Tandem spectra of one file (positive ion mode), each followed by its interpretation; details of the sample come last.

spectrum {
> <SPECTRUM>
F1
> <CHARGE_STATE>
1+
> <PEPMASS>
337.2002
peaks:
95.0860 : 44 = C7H11+
119.0859 : 42 = C9H11+
121.0652 : 37 = C8H9O+
121.1015 : 41 = C9H13+
133.1012 : 41 = C10H13+
159.1169 : 39 = C12H15+
161.0962 : 40 = C11H13O+
175.1123 : 43 = C12H15O+
199.1119 : 37 = C14H15O+
203.1071 : 36
217.1227 : 36 = C14H17O2+
300.2689 : 40
335.1836 : 97
337.1988 : 1000 = C17H30NaO5+ (precursor)
}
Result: Likely formula C17H30O5 ([M+Na]+, ion C17H30NaO5+). Another ion of the same compound would help confirm this. (p = 0.78). RT = 550 s

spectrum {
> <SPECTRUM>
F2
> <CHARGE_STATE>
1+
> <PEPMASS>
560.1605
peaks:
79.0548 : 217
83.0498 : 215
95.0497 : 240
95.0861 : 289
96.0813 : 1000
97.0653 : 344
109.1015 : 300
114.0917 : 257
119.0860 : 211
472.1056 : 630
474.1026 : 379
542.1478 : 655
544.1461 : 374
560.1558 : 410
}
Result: Mass differences fit H2O to 542.1478. Tentative formulas, best first: C27H30NO10S+ 0.76. Under C27H30NO10S+: main product ions: 542.1478 C27H28NO9S+, 474.1026 C26H20NO6S+, 472.1056 C23H22NO8S+, 119.0860 C9H11+, 114.0917 C6H12NO+, 109.1015 C8H13+, 97.0653 C6H9O+, 96.0813 C6H10N+, 95.0861 C7H11+, 95.0497 C6H7O+, 83.0498 C5H7O+, 79.0548 C6H7+. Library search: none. RT = 548 s

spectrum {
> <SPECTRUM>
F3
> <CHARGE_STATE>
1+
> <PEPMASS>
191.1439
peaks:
81.0705 : 43 = C6H9+
107.0859 : 41 = C8H11+
119.0858 : 35 = C9H11+
121.0651 : 51 = C8H9O+
121.1014 : 29 = C9H13+
131.0857 : 55 = C10H11+
133.1013 : 56 = C10H13+
145.1013 : 45 = C11H13+
147.1169 : 35 = C11H15+
149.0234 : 166
149.0961 : 31 = C10H13O+
189.1276 : 75
189.1640 : 62
191.1431 : 1000 = C13H19O+ (precursor)
}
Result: Composition C13H19O+; not identified further. (p = 1.00). RT = 544 s

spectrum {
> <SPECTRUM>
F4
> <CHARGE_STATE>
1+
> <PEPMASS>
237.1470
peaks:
95.0861 : 175 = C7H11+
107.0860 : 136 = C8H11+
119.0858 : 128 = C9H11+
121.1015 : 155 = C9H13+
133.1013 : 141 = C10H13+
151.0755 : 133
161.1326 : 223 = C12H17+
177.0912 : 176
177.1276 : 247 = C12H17O+
205.1225 : 179
207.1381 : 133
235.1328 : 306
235.1694 : 203
237.1468 : 1000 = C12H22NaO3+ (precursor)
}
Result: Ion formula probably C12H22NaO3+. The call may need more than this one scan. (p = 0.77). RT = 556 s

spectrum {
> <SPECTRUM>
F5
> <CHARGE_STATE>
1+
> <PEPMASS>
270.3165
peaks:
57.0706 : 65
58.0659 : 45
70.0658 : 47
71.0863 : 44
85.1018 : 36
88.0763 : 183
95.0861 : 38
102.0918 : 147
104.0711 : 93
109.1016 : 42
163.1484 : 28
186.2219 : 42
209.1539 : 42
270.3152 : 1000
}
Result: Ion formula probably C18H40N+. RT = 556 s

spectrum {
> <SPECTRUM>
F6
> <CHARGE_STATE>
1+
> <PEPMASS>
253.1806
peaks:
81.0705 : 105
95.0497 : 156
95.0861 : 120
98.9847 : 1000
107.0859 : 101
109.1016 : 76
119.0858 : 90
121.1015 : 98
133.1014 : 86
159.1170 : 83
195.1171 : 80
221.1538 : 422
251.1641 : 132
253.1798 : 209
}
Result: Likely formula C15H24O3 ([M+H]+, ion C15H25O3+). RT = 547 s

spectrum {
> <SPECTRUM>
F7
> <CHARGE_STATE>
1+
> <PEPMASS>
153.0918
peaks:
79.0549 : 369 = C6H7+
81.0705 : 308 = C6H9+
93.0704 : 488 = C7H9+
95.0860 : 435 = C7H11+
107.0859 : 713 = C8H11+
109.0652 : 244 = C7H9O+
109.1016 : 379 = C8H13+
111.0808 : 543 = C7H11O+
113.9640 : 770
125.0963 : 580 = C8H13O+
135.0805 : 432 = C9H11O+
151.0755 : 269
151.1119 : 611
153.0910 : 1000 = C9H13O2+ (precursor)
}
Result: Composition C9H13O2+; not identified further. May be an in-source fragment. (p = 1.00). RT = 542 s

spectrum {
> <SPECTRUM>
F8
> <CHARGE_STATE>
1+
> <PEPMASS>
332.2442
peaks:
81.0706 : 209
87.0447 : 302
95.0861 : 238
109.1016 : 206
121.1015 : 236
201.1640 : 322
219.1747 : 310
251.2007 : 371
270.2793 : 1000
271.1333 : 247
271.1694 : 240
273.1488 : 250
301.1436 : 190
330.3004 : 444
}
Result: Ion formula probably C17H34NO5+. This scan alone may not settle the call. RT = 557 s

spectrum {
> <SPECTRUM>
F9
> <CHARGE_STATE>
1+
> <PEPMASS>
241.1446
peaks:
81.0705 : 113 = C6H9+
93.0704 : 91 = C7H9+
95.0861 : 102 = C7H11+
109.0652 : 109 = C7H9O+
135.1170 : 133 = C10H15+
153.1275 : 1000 = C10H17O+
154.1309 : 101
177.1275 : 138 = C12H17O+
205.1224 : 156 = C13H17O2+
207.1382 : 120
221.1537 : 154
223.1330 : 264 = C13H19O3+
239.1643 : 412
241.1435 : 477 = C13H21O4+ (precursor)
}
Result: Likely formula C13H20O4 ([M+H]+, ion C13H21O4+). (p = 0.86). RT = 551 s

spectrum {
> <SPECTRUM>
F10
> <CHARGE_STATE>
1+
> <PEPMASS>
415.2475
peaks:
55.0550 : 517 = C4H7+
57.0706 : 627 = C4H9+
83.0862 : 425 = C6H11+
107.0859 : 431 = C8H11+
109.1015 : 425 = C8H13+
119.0859 : 386 = C9H11+
133.1013 : 362 = C10H13+
143.0104 : 610 = C2H8O5P+
199.0732 : 806 = C6H16O5P+
243.0996 : 844 = C8H20O6P+
297.1467 : 672 = C12H26O6P+
299.1620 : 558 = C12H28O6P+
317.1749 : 1000 = C12H30O7P+
415.2467 : 868 = C18H40O8P+ (precursor)
}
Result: [M+H]+ of C18H39O8P; probably bis(2-butoxyethyl) 2-(3-hydroxybutoxy)ethyl phosphate, CCCCOCCOP(=O)(OCCOCCCC)OCCOCCC(C)O or a near isomer. (p = 0.75). RT = 544 s

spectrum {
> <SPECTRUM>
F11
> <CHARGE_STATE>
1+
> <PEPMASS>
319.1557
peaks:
69.0706 : 327 = C5H9+
129.0912 : 1000 = C7H13O2+
157.1014 : 322 = C12H13+
171.1170 : 359 = C13H15+
185.1328 : 345 = C14H17+
199.1120 : 332 = C14H15O+
227.1069 : 345 = C15H15O2+
241.1225 : 317 = C16H17O2+
257.1537 : 347 = C17H21O2+
259.1334 : 498 = C16H19O3+
287.1279 : 907 = C17H19O4+
301.1802 : 374
317.1738 : 581
319.1537 : 939 = C18H23O5+ (precursor)
}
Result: Ion formula probably C18H23O5+. The call may need more than this one scan. (p = 0.66). RT = 553 s

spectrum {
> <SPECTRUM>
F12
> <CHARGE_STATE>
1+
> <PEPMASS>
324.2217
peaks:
69.0706 : 96 = C5H9+
81.0704 : 148 = C6H9+
95.0860 : 191 = C7H11+
109.1015 : 146 = C8H13+
123.0807 : 93 = C8H11O+
124.0065 : 553 = C2H6NO3S+
224.2374 : 104 = C15H30N+
245.1538 : 125
263.1641 : 116
265.1216 : 94
286.2741 : 121
306.2097 : 1000 = C15H32NO3S+
307.2113 : 140
324.2203 : 382 = C15H34NO4S+ (precursor)
}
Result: Ion formula probably C15H34NO4S+. (p = 0.81). RT = 543 s

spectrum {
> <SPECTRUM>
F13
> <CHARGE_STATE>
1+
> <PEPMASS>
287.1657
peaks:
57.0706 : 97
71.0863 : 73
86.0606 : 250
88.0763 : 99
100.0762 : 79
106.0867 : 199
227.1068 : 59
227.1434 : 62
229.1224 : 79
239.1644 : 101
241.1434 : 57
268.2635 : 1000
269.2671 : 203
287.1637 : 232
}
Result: Ion formula probably C18H23O3+. May be an in-source fragment. Much of the strong signal is not assigned to this ion. RT = 554 s

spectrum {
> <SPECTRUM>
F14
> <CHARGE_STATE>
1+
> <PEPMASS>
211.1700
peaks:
57.0342 : 561 = C3H5O+
81.0705 : 222 = C6H9+
85.0654 : 185 = C5H9O+
93.0704 : 171 = C7H9+
95.0861 : 269 = C7H11+
109.1015 : 196 = C8H13+
121.1015 : 366 = C9H13+
139.1118 : 258 = C9H15O+
169.1014 : 168
175.1482 : 189 = C13H19+
183.1170 : 179
209.1327 : 225
209.1538 : 1000
211.1692 : 187 = C13H23O2+ (precursor)
}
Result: Likely formula C13H22O2 ([M+H]+, ion C13H23O2+). (p = 0.82). RT = 547 s

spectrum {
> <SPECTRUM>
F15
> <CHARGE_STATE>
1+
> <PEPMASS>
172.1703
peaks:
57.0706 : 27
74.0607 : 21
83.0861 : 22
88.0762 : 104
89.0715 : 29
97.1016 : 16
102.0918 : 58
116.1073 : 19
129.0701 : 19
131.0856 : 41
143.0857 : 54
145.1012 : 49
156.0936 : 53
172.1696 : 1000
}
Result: Likely formula C10H21NO ([M+H]+, ion C10H22NO+). RT = 543 s

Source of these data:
Listed for the study as a whole: Synechococcus, environmental samples
Acquired on: Q Exactive HF-X
Preparation in this study: Solid-phase extracted (PPL) marine DOM samples; LC-MS/MS on Q Exactive HF-X, positive ionisation, MS2 acquisition.
Method: positive mode, MS2, Q Exactive HF-X
Dataset: DOM Interlab-LCMS 2021 - lab 18
